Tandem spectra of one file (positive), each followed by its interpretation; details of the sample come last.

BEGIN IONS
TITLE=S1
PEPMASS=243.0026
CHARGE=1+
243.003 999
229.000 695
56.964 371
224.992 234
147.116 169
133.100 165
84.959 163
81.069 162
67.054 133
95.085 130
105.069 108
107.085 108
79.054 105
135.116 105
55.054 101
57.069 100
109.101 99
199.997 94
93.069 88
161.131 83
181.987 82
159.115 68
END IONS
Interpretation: Precursor loses H2O to 224.992, HNCO to 199.997. Observed at 2.4 min.

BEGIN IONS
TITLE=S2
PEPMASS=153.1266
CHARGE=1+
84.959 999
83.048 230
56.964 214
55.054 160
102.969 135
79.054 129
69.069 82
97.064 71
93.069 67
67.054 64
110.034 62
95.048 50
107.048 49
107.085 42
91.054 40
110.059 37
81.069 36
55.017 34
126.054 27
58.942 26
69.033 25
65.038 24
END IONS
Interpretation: Likely formula C10H16O ([M+H]+, ion C10H17O+). Much of the strong signal is not assigned to this ion. Observed at 2.4 min.

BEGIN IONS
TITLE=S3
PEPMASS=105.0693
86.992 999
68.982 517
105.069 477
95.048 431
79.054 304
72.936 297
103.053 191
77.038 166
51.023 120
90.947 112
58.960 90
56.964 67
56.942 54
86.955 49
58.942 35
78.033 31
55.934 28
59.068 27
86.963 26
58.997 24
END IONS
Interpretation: Tentative composition C8H9+. Observed at 2.4 min.

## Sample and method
Species: Homo sapiens
Mass spectrometer: Orbitrap Fusion Lumos
Method: C18 HSS T3, positive mode
Material: plasma (NIST RM 8231 suite)
Group: suite 3 material A
Extract: cold ethanol protein precipitation
Study: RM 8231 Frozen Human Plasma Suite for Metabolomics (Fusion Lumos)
